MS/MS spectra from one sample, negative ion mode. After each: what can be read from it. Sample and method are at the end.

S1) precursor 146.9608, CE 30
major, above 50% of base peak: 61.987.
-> Reads as inorganic or metal-containing ion. A better scan would help confirm this. Confidence 0.78. The spectrum may be mixed. It comes off at 10.4 min.

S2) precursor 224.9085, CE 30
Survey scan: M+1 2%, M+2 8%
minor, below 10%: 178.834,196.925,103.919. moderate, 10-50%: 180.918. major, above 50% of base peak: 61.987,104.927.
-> Reads as inorganic or metal-containing ion. Confidence 0.80. It comes off at 10.8 min.

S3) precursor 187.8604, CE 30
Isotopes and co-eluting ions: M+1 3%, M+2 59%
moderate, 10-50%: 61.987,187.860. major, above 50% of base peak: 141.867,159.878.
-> Reads as inorganic or metal-containing ion. Confidence 0.80. It comes off at 10.7 min.

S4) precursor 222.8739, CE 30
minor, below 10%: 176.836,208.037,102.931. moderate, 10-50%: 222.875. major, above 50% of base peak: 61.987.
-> Reads as inorganic or metal-containing ion. Confidence 0.80. It comes off at 10.8 min.

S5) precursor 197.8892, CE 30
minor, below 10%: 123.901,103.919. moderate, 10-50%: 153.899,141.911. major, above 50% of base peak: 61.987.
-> Reads as inorganic or metal-containing ion. Confidence 0.80. The spectrum may be mixed. It comes off at 10.4 min.

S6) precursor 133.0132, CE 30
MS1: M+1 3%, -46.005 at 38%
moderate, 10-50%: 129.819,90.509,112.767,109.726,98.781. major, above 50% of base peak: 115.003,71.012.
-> The ion is C4H5O5-. Confidence 0.92. It comes off at 10.6 min.
Annotated peaks: 115.003 C4H3O4- | 71.012 C3H3O2-

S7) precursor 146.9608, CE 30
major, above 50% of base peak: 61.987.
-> Reads as inorganic or metal-containing ion. A better scan would help confirm this. Confidence 0.78. The spectrum may be mixed. It comes off at 10.5 min.

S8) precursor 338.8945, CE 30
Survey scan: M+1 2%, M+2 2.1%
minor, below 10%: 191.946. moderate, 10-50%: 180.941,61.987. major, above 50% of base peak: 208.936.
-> Reads as inorganic or metal-containing ion. Confidence 0.80. It comes off at 10.5 min.

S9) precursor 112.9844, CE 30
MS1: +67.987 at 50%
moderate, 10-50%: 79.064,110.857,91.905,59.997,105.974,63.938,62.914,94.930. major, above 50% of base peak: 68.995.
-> Reads as inorganic or metal-containing ion. Confidence 0.65. It comes off at 11.1 min.

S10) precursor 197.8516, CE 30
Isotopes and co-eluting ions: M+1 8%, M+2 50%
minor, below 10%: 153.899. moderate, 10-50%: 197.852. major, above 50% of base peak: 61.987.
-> Reads as inorganic or metal-containing ion. Confidence 0.80. It comes off at 10.7 min.

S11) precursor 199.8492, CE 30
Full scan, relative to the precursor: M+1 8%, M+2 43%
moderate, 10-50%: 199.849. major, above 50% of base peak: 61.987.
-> Reads as inorganic or metal-containing ion. A better scan would help confirm this. Confidence 0.78. It comes off at 11.0 min.

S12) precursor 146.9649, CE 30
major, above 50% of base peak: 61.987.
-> Reads as inorganic or metal-containing ion. A better scan would help confirm this. Confidence 0.74. It comes off at 10.5 min.

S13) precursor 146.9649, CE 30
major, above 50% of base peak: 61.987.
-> Reads as inorganic or metal-containing ion. A better scan would help confirm this. Confidence 0.71. It comes off at 10.4 min.

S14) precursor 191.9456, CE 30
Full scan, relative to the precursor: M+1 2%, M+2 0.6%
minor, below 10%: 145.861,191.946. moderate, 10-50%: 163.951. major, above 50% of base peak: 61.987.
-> Reads as inorganic or metal-containing ion. Confidence 0.80. It comes off at 10.4 min.

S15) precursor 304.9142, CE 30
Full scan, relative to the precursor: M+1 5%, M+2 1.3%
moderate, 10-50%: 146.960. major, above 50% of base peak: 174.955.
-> Reads as inorganic or metal-containing ion. A better scan would help confirm this. Confidence 0.78. It comes off at 10.4 min.

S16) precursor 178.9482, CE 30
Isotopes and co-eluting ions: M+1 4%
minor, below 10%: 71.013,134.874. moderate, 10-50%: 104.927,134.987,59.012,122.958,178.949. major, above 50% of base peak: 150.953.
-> Reads as inorganic or metal-containing ion. Confidence 0.80. It comes off at 10.5 min.

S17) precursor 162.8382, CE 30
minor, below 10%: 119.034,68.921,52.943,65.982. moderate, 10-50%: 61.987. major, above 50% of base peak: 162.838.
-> Reads as inorganic or metal-containing ion. Confidence 0.65. It comes off at 10.7 min.

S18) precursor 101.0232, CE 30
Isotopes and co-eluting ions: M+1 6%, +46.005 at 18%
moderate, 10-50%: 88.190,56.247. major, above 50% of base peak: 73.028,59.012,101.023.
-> The ion is C4H5O3-. Confidence 0.91. It comes off at 10.8 min.
Annotated peaks: 101.023 precursor | 73.028 C3H5O2- | 59.012 C2H3O2-

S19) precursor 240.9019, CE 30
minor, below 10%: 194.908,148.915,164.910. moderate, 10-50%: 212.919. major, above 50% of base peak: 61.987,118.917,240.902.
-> Reads as inorganic or metal-containing ion. Confidence 0.80. It comes off at 10.7 min.

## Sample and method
Organism: Arabidopsis thaliana
Acquired on: Thermo Q Exactive HF hybrid Orbitrap
Preparation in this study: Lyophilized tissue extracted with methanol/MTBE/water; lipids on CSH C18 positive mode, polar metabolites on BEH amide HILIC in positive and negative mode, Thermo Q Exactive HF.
Method: HILIC amide, negative mode
Material: plant tissue
Title: Arabidopsis Nit1 knockout metabolomics
Repository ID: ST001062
